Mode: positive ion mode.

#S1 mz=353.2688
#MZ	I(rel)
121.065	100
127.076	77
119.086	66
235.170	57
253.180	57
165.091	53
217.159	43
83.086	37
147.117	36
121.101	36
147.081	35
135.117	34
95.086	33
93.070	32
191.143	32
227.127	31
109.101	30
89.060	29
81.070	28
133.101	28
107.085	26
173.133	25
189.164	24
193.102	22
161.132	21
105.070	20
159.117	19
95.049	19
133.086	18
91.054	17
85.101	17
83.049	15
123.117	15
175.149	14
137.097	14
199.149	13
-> Ion formula probably C21H37O4+. (p = 0.89). RT 650 s.
Assigned peaks: 81.070: C6H9+ | 83.049: C5H7O+ | 83.086: C6H11+ | 85.101: C6H13+ | 91.054: C7H7+ | 93.070: C7H9+ | 95.049: C6H7O+ | 95.086: C7H11+ | 105.070: C8H9+ | 107.085: C8H11+ | 109.101: C8H13+ | 119.086: C9H11+ | 121.065: C8H9O+ | 121.101: C9H13+ | 123.117: C9H15+ | 127.076: C7H11O2+ | 133.101: C10H13+ | 135.117: C10H15+ | 137.097: C9H13O+ | 147.081: C10H11O+ | 147.117: C11H15+ | 159.117: C12H15+ | 161.132: C12H17+ | 165.091: C10H13O2+ | 173.133: C13H17+ | 175.149: C13H19+ | 189.164: C14H21+ | 191.143: C13H19O+ | 227.127: C12H19O4+ | 235.170: C15H23O2+ | 253.180: C15H25O3+

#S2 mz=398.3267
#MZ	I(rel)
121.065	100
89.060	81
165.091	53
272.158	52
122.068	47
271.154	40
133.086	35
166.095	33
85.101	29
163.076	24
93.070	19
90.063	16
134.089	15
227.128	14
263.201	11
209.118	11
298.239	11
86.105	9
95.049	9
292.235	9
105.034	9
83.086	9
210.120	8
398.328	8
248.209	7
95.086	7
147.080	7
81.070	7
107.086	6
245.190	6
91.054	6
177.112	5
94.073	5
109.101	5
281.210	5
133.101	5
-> Ion formula probably C23H44NO4+. This scan alone may not settle the call. (p = 0.82). RT 649 s.
Assigned peaks: 81.070: C6H9+ | 83.086: C6H11+ | 85.101: C6H13+ | 91.054: C7H7+ | 93.070: C7H9+ | 95.049: C6H7O+ | 95.086: C7H11+ | 105.034: C7H5O+ | 107.086: C8H11+ | 109.101: C8H13+ | 121.065: C8H9O+ | 133.101: C10H13+ | 147.080: C10H11O+ | 163.076: C10H11O2+ | 165.091: C10H13O2+ | 209.118: C12H17O3+ | 227.128: C12H19O4+ | 298.239: C17H32NO3+ | 398.328: C23H44NO4+ precursor

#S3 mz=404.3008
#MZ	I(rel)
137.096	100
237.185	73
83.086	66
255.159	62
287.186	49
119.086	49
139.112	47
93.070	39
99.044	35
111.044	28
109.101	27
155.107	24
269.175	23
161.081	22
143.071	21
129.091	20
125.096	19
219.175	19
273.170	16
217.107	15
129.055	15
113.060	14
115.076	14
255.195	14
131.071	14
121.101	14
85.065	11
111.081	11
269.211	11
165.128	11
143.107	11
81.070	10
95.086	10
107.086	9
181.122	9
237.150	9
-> Ion C21H42NO6+, likely [M+NH4]+ of C21H38O6; structure open. (p = 0.72). RT 646 s.
Assigned peaks: 81.070: C6H9+ | 83.086: C6H11+ | 85.065: C5H9O+ | 93.070: C7H9+ | 95.086: C7H11+ | 99.044: C5H7O2+ | 107.086: C8H11+ | 109.101: C8H13+ | 111.044: C6H7O2+ | 111.081: C7H11O+ | 113.060: C6H9O2+ | 115.076: C6H11O2+ | 119.086: C9H11+ | 121.101: C9H13+ | 125.096: C8H13O+ | 129.055: C6H9O3+ | 129.091: C7H13O2+ | 131.071: C6H11O3+ | 137.096: C9H13O+ | 139.112: C9H15O+ | 143.071: C7H11O3+ | 143.107: C8H15O2+ | 155.107: C9H15O2+ | 161.081: C7H13O4+ | 165.128: C11H17O+ | 181.122: C11H17O2+ | 217.107: C10H17O5+ | 219.175: C15H23O+ | 255.195: C15H27O3+ | 269.211: C16H29O3+ | 273.170: C14H25O5+ | 287.186: C15H27O5+

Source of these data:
Source given for the study: environmental samples
Instrument: Q Exactive
Run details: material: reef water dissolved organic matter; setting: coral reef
Data set: Moorea2021 Diel PearlJam Recharge
